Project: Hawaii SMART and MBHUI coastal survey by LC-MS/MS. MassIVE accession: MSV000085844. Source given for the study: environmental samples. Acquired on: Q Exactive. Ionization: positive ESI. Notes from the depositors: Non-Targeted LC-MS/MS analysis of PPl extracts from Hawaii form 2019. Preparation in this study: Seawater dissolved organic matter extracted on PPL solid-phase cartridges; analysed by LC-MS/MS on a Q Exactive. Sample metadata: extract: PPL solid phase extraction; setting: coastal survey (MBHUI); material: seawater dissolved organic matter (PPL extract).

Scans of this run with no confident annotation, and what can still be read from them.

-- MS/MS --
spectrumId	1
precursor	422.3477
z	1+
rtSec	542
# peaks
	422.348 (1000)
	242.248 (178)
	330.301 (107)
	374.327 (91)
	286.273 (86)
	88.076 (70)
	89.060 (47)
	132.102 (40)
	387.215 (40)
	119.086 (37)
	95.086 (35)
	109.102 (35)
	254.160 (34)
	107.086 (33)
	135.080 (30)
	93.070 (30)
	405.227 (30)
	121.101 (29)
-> Composition C22H48NO6+; not identified further. A better scan would help confirm this.
Peaks: 422.348: precursor; 374.327: C21H44NO4+ (CH4O2 lost); 330.301: C19H40NO3+ (C3H8O3 lost); 254.160: C10H24NO6+ (C12H24 lost); 242.248: C15H32NO+ (C7H16O5 lost); 135.080: C9H11O+; 132.102: C6H14NO2+; 119.086: C9H11+; 109.102: C8H13+; 107.086: C8H11+; 95.086: C7H11+; 93.070: C7H9+; 88.076: C4H10NO+

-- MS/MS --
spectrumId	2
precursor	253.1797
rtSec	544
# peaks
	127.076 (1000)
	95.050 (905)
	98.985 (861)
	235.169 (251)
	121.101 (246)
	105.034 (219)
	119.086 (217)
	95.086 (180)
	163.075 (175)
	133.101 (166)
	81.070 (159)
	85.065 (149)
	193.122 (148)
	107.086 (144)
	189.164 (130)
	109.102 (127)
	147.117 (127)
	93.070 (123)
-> Likely formula C15H24O3 ([M+H]+, ion C15H25O3+).
Peaks: 235.169: C15H23O2+ (H2O lost); 193.122: C12H17O2+ (C3H8O lost); 189.164: C14H21+ (CH2O2 + H2O lost); 147.117: C11H15+ (C4H10O3 lost); 127.076: C7H11O2+ (C8H14O lost); 119.086: C9H11+ (C6H14O3 lost); 109.102: C8H13+ (C7H12O3 lost); 107.086: C8H11+ (C7H14O3 lost); 105.034: C7H5O+ (C8H20O2 lost); 95.086: C7H11+ (C8H14O3 lost); 95.050: C6H7O+ (C9H18O2 lost); 93.070: C7H9+ (C8H16O3 lost); 85.065: C5H9O+ (C10H16O2 lost); 81.070: C6H9+ (C9H16O3 lost)

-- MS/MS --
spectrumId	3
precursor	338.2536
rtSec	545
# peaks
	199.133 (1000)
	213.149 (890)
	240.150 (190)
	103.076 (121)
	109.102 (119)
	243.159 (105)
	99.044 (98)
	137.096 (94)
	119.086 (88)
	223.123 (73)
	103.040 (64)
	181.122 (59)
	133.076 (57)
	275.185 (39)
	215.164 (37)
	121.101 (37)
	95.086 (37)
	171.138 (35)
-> Likely formula C16H32O6 ([M+NH4]+, ion C16H36NO6+). Some main peaks are unassigned, so the spectrum may be mixed.

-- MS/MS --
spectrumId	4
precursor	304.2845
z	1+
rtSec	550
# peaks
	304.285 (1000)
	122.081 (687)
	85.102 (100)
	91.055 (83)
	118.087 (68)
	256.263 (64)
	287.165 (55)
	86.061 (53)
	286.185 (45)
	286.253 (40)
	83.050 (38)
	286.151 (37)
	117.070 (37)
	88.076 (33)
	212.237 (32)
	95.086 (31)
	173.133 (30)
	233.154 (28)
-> [M+H]+ of C17H37NO3; a weak lead is N,N-bis(2-hydroxyethyl)tridecan-1-amine oxide, CCCCCCCCCCCCC[N+]([O-])(CCO)CCO or something close to it.
Ranked candidates for C17H37NO3 [M+H]+: N,N-bis(2-hydroxyethyl)tridecan-1-amine oxide, CCCCCCCCCCCCC[N+]([O-])(CCO)CCO 0.41; not listed 0.59
Peaks: 304.285: precursor; 256.263: C16H34NO+ (CH4O2 lost); 212.237: C14H30N+ (C3H8O3 lost); 122.081: C4H12NO3+ (C13H26 lost); 118.087: C5H12NO2+ (C12H26O lost); 95.086: C7H11+; 91.055: C7H7+; 88.076: C4H10NO+; 86.061: C4H8NO+; 85.102: C6H13+; 83.050: C5H7O+

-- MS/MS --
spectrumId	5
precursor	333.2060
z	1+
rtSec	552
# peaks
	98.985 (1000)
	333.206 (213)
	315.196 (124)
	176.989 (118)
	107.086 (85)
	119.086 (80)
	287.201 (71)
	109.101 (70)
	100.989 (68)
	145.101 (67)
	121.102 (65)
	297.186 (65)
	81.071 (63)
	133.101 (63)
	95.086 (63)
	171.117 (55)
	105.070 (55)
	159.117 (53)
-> Composition C20H29O4+; not identified further. Some main peaks are unassigned, so the spectrum may be mixed.

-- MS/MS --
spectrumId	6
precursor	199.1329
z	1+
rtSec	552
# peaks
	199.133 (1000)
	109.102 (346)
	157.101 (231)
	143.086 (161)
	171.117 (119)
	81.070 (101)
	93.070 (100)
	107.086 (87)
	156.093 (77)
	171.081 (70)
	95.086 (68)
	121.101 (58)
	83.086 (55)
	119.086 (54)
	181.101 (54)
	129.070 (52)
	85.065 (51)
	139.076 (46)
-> Likely formula C11H18O3 ([M+H]+, ion C11H19O3+).
Peaks: 199.133: precursor; 139.076: C8H11O2+ (C3H8O lost); 129.070: C10H9+ (CH10O3 lost); 119.086: C9H11+ (C2H8O3 lost); 109.102: C8H13+ (C3H6O3 lost); 107.086: C8H11+ (C3H8O3 lost); 95.086: C7H11+ (C4H8O3 lost); 93.070: C7H9+ (C4H10O3 lost); 85.065: C5H9O+ (C6H10O2 lost); 83.086: C6H11+ (C5H8O3 lost); 81.070: C6H9+ (C5H10O3 lost)

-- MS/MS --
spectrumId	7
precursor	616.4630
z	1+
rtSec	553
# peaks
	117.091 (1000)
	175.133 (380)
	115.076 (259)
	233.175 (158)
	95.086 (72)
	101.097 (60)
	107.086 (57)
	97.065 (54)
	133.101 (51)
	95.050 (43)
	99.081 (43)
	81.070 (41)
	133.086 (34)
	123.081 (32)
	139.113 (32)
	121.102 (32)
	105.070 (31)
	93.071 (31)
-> [M+NH4]+ of C30H62O11; probably PPG (10), CC(O)COC(C)COC(C)COC(C)COC(C)COC(C)COC(C)COC(C)COC(C)COC(C)CO or a near isomer. Likely class: Organooxygen compounds.
Ranked candidates for C30H62O11 [M+NH4]+: PPG (10), CC(O)COC(C)COC(C)COC(C)COC(C)COC(C)COC(C)COC(C)COC(C)COC(C)CO 0.22; not listed 0.78
Peaks: 233.175: C12H25O4+; 175.133: C9H19O3+; 117.091: C6H13O2+; 115.076: C6H11O2+; 107.086: C8H11+; 101.097: C6H13O+; 99.081: C6H11O+; 97.065: C6H9O+; 95.086: C7H11+; 95.050: C6H7O+; 81.070: C6H9+

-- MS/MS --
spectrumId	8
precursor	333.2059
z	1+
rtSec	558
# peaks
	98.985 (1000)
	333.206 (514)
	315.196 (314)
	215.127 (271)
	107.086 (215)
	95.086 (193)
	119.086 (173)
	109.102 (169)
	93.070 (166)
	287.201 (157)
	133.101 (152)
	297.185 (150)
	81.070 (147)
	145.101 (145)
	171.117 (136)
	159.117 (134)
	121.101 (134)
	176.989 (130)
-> Composition C20H29O4+; not identified further.
Peaks: 333.206: precursor; 315.196: C20H27O3+ (H2O lost); 297.185: C20H25O2+ (2 H2O lost); 287.201: C19H27O2+ (CH2O2 lost); 171.117: C13H15+ (C7H14O4 lost); 159.117: C12H15+ (C8H14O4 lost); 119.086: C9H11+; 109.102: C8H13+; 107.086: C8H11+; 95.086: C7H11+; 93.070: C7H9+; 81.070: C6H9+

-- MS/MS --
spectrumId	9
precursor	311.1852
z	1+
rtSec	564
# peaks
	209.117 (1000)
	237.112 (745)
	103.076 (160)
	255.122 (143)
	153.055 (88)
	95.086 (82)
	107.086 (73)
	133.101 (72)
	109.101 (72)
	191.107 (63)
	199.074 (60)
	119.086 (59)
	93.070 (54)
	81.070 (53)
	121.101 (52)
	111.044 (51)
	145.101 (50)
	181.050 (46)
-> Likely formula C17H26O5 ([M+H]+, ion C17H27O5+).
Peaks: 237.112: C13H17O4+ (C4H10O lost); 209.117: C12H17O3+ (C5H10O2 lost); 191.107: C12H15O2+ (C5H12O3 lost); 181.050: C9H9O4+ (C8H18O lost); 153.055: C8H9O3+ (C9H18O2 lost); 119.086: C9H11+ (C8H16O5 lost); 111.044: C6H7O2+; 109.101: C8H13+; 107.086: C8H11+; 103.076: C5H11O2+; 95.086: C7H11+; 93.070: C7H9+; 81.070: C6H9+

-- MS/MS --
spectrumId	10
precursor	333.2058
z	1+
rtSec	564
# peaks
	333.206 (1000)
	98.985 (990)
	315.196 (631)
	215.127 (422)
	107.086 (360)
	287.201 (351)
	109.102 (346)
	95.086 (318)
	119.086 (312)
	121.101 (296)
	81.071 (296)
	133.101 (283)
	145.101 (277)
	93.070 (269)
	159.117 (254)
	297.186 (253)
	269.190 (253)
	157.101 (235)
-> Composition C20H29O4+; not identified further.
Peaks: 333.206: precursor; 315.196: C20H27O3+ (H2O lost); 297.186: C20H25O2+ (2 H2O lost); 287.201: C19H27O2+ (CH2O2 lost); 269.190: C19H25O+ (CH2O2 + H2O lost); 159.117: C12H15+ (C8H14O4 lost); 157.101: C12H13+ (C8H16O4 lost); 119.086: C9H11+; 109.102: C8H13+; 107.086: C8H11+; 95.086: C7H11+; 93.070: C7H9+; 81.071: C6H9+

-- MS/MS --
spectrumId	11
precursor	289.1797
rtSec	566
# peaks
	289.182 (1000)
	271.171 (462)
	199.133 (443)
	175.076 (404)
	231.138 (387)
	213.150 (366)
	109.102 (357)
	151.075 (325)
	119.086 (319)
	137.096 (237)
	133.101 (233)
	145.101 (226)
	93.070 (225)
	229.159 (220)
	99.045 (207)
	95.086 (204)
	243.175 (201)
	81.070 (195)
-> Composition C18H25O3+; not identified further.
Ranked candidates for C18H24O3 [M+H]+: CC(=O)C=CC=C(C)C=CC1=C(C)C(=O)C(O)CC1(C)C 0.15; not listed 0.85
Peaks: 289.182: precursor; 243.175: C17H23O+ (CH2O2 lost); 231.138: C15H19O2+ (C3H6O lost); 229.159: C16H21O+ (C2H4O2 lost); 213.150: C12H21O3+ (C6H4 lost); 199.133: C11H19O3+ (C7H6 lost); 175.076: C11H11O2+ (C7H14O lost); 151.075: C9H11O2+ (C9H14O lost); 137.096: C9H13O+ (C9H12O2 lost); 119.086: C9H11+ (C9H14O3 lost); 109.102: C8H13+ (C10H12O3 lost); 99.045: C5H7O2+ (C13H18O lost); 95.086: C7H11+ (C11H14O3 lost); 93.070: C7H9+ (C11H16O3 lost); 81.070: C6H9+

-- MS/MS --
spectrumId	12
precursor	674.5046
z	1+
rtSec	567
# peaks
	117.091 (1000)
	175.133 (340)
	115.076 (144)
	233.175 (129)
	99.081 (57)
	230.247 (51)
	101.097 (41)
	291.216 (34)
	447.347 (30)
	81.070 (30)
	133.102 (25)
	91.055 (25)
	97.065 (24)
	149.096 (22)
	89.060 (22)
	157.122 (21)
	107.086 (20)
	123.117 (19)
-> [M+NH4]+ of C33H68O12; best candidate, uncertain: PPG (11), CC(O)COC(C)COC(C)COC(C)COC(C)COC(C)COC(C)COC(C)COC(C)COC(C)COC(C)CO. Likely class: Organooxygen compounds.
Ranked candidates for C33H68O12 [M+NH4]+: PPG (11), CC(O)COC(C)COC(C)COC(C)COC(C)COC(C)COC(C)COC(C)COC(C)COC(C)COC(C)CO 0.70; not listed 0.30
Peaks: 233.175: C12H25O4+; 175.133: C9H19O3+; 117.091: C6H13O2+; 115.076: C6H11O2+; 101.097: C6H13O+; 99.081: C6H11O+

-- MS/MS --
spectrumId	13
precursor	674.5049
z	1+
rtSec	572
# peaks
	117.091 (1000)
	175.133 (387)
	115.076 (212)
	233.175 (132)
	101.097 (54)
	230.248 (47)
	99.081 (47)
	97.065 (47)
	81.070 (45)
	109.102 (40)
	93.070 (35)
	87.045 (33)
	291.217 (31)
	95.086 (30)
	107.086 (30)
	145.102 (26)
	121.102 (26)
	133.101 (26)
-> [M+NH4]+ of C33H68O12; best candidate, uncertain: PPG (11), CC(O)COC(C)COC(C)COC(C)COC(C)COC(C)COC(C)COC(C)COC(C)COC(C)COC(C)CO. Likely class: Organooxygen compounds.
Ranked candidates for C33H68O12 [M+NH4]+: PPG (11), CC(O)COC(C)COC(C)COC(C)COC(C)COC(C)COC(C)COC(C)COC(C)COC(C)COC(C)CO 0.69; not listed 0.31
Peaks: 233.175: C12H25O4+; 230.248: C14H32NO+; 175.133: C9H19O3+; 117.091: C6H13O2+; 115.076: C6H11O2+; 101.097: C6H13O+; 99.081: C6H11O+; 97.065: C6H9O+; 81.070: C6H9+

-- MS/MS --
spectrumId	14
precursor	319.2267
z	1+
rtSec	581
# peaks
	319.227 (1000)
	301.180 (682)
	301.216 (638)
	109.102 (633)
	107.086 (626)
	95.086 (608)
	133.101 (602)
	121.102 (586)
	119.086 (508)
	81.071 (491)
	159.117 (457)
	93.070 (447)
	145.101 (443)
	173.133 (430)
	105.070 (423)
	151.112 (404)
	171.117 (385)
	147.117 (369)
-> Likely formula C20H30O3 ([M+H]+, ion C20H31O3+).
Peaks: 319.227: precursor; 301.216: C20H29O2+ (H2O lost); 173.133: C13H17+ (C7H14O3 lost); 171.117: C13H15+ (C7H16O3 lost); 159.117: C12H15+ (C8H16O3 lost); 151.112: C10H15O+ (C10H16O2 lost); 147.117: C11H15+ (C9H16O3 lost); 119.086: C9H11+; 109.102: C8H13+; 107.086: C8H11+; 105.070: C8H9+; 95.086: C7H11+; 93.070: C7H9+; 81.071: C6H9+

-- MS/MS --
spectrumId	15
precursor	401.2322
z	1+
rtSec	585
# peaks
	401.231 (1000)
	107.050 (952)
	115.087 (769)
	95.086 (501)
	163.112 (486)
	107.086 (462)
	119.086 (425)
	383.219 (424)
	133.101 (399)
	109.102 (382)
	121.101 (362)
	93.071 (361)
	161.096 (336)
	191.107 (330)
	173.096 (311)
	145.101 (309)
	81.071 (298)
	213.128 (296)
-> By mass alone: 163.112 C11H15O+, 119.086 C9H11+, 115.087 C5H11N2O+, 109.102 C8H13+, 107.086 C8H11+, 107.050 C7H7O+, 95.086 C7H11+, 93.071 C7H9+, 81.071 C6H9+.

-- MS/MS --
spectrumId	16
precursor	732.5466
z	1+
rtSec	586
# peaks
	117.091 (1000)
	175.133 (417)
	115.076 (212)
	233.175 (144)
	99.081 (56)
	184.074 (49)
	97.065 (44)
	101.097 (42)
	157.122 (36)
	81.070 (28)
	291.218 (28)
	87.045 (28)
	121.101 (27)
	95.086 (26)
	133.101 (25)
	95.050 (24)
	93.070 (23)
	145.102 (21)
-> [M+NH4]+ of C36H74O13; best candidate, uncertain: PPG (12), CC(O)COC(C)COC(C)COC(C)COC(C)COC(C)COC(C)COC(C)COC(C)COC(C)COC(C)COC(C)CO. Likely class: Organooxygen compounds.
Ranked candidates for C36H74O13 [M+NH4]+: PPG (12), CC(O)COC(C)COC(C)COC(C)COC(C)COC(C)COC(C)COC(C)COC(C)COC(C)COC(C)COC(C)CO 0.67; OCCCOCCCOCCCOCCCOCCCOCCCOCCCOCCCOCCCOCCCOCCCOCCCO 0.05; not listed 0.28
Peaks: 233.175: C12H25O4+; 175.133: C9H19O3+; 117.091: C6H13O2+; 115.076: C6H11O2+; 101.097: C6H13O+; 99.081: C6H11O+; 97.065: C6H9O+

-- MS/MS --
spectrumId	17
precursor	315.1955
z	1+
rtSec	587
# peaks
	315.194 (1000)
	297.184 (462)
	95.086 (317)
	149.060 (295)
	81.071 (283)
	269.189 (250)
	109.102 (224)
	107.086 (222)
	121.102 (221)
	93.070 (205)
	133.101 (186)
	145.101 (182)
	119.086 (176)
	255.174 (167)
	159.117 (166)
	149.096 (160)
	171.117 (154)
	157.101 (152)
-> Losses from the precursor: C2H4O2 to 255.174. By mass alone: 171.117 C13H15+, 159.117 C12H15+, 157.101 C12H13+, 149.096 C10H13O+, 119.086 C9H11+, 109.102 C8H13+, 107.086 C8H11+, 95.086 C7H11+, 93.070 C7H9+, 81.071 C6H9+.

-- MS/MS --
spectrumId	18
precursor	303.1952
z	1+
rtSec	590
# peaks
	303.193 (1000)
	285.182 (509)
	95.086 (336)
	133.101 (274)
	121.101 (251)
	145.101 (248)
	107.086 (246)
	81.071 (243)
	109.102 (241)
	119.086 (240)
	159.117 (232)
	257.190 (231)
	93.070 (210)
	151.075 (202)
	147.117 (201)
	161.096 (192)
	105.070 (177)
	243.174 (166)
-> Losses from the precursor: CH2O2 to 257.190, C2H4O2 to 243.174. By mass alone: 159.117 C12H15+, 147.117 C11H15+, 119.086 C9H11+, 109.102 C8H13+, 107.086 C8H11+, 105.070 C8H9+, 95.086 C7H11+, 93.070 C7H9+, 81.071 C6H9+.

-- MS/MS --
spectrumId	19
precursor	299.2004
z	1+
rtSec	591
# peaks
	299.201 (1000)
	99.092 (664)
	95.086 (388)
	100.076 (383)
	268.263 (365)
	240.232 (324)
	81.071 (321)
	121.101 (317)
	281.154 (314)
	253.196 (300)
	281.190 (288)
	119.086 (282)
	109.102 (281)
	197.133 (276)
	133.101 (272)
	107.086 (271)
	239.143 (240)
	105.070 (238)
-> Composition C20H27O2+; not identified further.
Peaks: 299.201: precursor; 281.190: C20H25O+ (H2O lost); 253.196: C19H25+ (CH2O2 lost); 239.143: C17H19O+ (C3H8O lost); 197.133: C15H17+ (C5H10O2 lost); 119.086: C9H11+ (C11H16O2 lost); 109.102: C8H13+ (C12H14O2 lost); 107.086: C8H11+ (C12H16O2 lost); 105.070: C8H9+ (C12H18O2 lost); 95.086: C7H11+; 81.071: C6H9+

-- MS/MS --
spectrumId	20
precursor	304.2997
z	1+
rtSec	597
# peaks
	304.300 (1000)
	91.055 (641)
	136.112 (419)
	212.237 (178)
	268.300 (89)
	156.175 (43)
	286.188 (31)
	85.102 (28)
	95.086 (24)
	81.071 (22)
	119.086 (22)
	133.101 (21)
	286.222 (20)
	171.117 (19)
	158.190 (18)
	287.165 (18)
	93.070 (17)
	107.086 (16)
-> Likely formula C21H38N ([M]+, ion C21H38N+). Likely class: Benzene and substituted derivatives.
Ranked candidates for C21H38N [M]+: Benzododecinium, CCCCCCCCCCCC[N+](C)(C)Cc1ccccc1 0.30; benzyl-dodecan-2-yl-dimethylazanium, CCCCCCCCCCC(C)[N+](C)(C)Cc1ccccc1 0.05; not listed 0.65
Peaks: 304.300: precursor; 212.237: C14H30N+ (C7H8 lost); 156.175: C10H22N+ (C11H16 lost); 136.112: C9H14N+ (C12H24 lost); 91.055: C7H7+; 85.102: C6H13+

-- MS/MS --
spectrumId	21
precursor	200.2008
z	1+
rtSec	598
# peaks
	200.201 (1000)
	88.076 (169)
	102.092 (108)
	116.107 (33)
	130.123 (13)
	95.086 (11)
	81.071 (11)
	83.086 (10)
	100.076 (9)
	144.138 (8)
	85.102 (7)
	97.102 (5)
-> [M+H]+ of C12H25NO; probably Dodecanamide, CCCCCCCCCCCC(N)=O or a near isomer. Likely class: Fatty Acyls.
Ranked candidates for C12H25NO [M+H]+: Dodecanamide, CCCCCCCCCCCC(N)=O 0.82; not listed 0.18
Peaks: 200.201: precursor; 144.138: C8H18NO+ (C4H8 lost); 130.123: C7H16NO+ (C5H10 lost); 116.107: C6H14NO+ (C6H12 lost); 102.092: C5H12NO+ (C7H14 lost); 100.076: C5H10NO+ (C7H16 lost); 95.086: C7H11+ (C5H15NO lost); 88.076: C4H10NO+ (C8H16 lost); 85.102: C6H13+ (C6H13NO lost); 83.086: C6H11+ (C6H15NO lost); 81.071: C6H9+ (C6H17NO lost)

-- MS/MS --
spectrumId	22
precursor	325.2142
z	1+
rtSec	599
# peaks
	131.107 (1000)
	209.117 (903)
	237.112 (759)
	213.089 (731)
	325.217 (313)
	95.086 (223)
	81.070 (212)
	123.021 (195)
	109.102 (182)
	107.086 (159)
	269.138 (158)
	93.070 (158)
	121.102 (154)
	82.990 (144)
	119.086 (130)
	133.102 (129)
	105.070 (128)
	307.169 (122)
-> Best ion formula, uncertain: C15H34O5P+. A better scan would help confirm this.
Peaks: 325.217: precursor; 213.089: C7H18O5P+ (C8H16 lost); 131.107: C7H15O2+ (C8H19O3P lost); 123.021: C3H8O3P+; 119.086: C9H11+; 109.102: C8H13+; 107.086: C8H11+; 105.070: C8H9+; 95.086: C7H11+; 93.070: C7H9+; 82.990: H4O3P+; 81.070: C6H9+

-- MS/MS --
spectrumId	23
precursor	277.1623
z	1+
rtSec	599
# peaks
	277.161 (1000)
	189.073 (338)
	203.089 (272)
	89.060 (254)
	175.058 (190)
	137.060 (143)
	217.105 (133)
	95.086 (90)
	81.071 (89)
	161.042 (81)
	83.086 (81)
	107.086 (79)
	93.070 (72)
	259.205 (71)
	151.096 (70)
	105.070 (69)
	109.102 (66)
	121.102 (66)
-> Best ion formula, uncertain: C17H25OS+. A better scan would help confirm this.
Peaks: 277.161: precursor; 217.105: C14H17S+ (C3H8O lost); 203.089: C13H15S+ (C4H10O lost); 189.073: C12H13S+ (C5H12O lost); 175.058: C11H11S+ (C6H14O lost); 161.042: C10H9S+ (C7H16O lost); 109.102: C8H13+ (C9H12OS lost); 107.086: C8H11+ (C9H14OS lost); 105.070: C8H9+ (C9H16OS lost); 95.086: C7H11+ (C10H14OS lost); 93.070: C7H9+ (C10H16OS lost); 83.086: C6H11+ (C11H14OS lost); 81.071: C6H9+ (C11H16OS lost)

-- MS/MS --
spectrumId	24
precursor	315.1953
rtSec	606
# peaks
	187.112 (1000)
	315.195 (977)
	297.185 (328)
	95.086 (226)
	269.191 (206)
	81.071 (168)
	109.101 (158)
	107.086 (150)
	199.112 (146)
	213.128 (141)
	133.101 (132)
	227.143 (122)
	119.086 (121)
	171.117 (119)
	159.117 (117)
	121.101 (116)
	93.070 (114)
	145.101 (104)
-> [M+H]+ of C20H26O3; a weak lead is CC(C)c1ccc2c(c1)C(=O)CC1C(C)(C(=O)O)CCCC21C or something close to it. Likely class: Prenol lipids.
Ranked candidates for C20H26O3 [M+H]+: CC(C)c1ccc2c(c1)C(=O)CC1C(C)(C(=O)O)CCCC21C 0.46; CC(C)c1ccc2c(c1)C(=O)CC1C(C)(OC=O)CCCC21C 0.08; 12-Oxograndiflorenic acid, C=C1CC23CCC4C(C)(C(=O)O)CCCC4(C)C2=CC(=O)C1C3 0.06; CC(C)c1ccc2c(c1)CC(=O)C1C(C)(C(=O)O)CCCC21C 0.05; CC(C)c1ccc2c(c1)C(=O)CC1(C)C(C(=O)O)CCCC21C 0.04; not listed 0.31
Peaks: 315.195: precursor; 269.191: C19H25O+ (CH2O2 lost); 227.143: C16H19O+ (C4H8O2 lost); 213.128: C15H17O+ (C5H10O2 lost); 199.112: C14H15O+ (C6H12O2 lost); 187.112: C13H15O+ (C7H12O2 lost); 171.117: C13H15+ (C7H12O3 lost); 159.117: C12H15+ (C8H12O3 lost); 119.086: C9H11+ (C11H16O3 lost); 109.101: C8H13+; 107.086: C8H11+; 95.086: C7H11+; 93.070: C7H9+; 81.071: C6H9+

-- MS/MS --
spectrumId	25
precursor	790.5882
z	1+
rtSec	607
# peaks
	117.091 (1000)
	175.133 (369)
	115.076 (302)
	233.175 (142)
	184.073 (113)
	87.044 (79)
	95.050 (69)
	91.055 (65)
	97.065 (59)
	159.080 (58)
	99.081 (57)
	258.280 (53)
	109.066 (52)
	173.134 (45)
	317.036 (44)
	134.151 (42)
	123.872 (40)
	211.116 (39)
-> Likely CC(O)COC(C)COC(C)COC(C)COC(C)COC(C)COC(C)COC(C)COC(C)COC(C)COC(C)COC(C)COC(C)CO (C39H80O14, [M+NH4]+). Likely class: Organooxygen compounds.
Ranked candidates for C39H80O14 [M+NH4]+: CC(O)COC(C)COC(C)COC(C)COC(C)COC(C)COC(C)COC(C)COC(C)COC(C)COC(C)COC(C)COC(C)CO 0.74; not listed 0.26
Peaks: 258.280: C16H36NO+; 233.175: C12H25O4+; 184.073: C9H12O4+•; 175.133: C9H19O3+; 159.080: C11H11O+; 117.091: C6H13O2+; 115.076: C6H11O2+; 109.066: C7H9O+; 99.081: C6H11O+; 97.065: C6H9O+; 95.050: C6H7O+; 91.055: C7H7+; 87.044: C4H7O2+
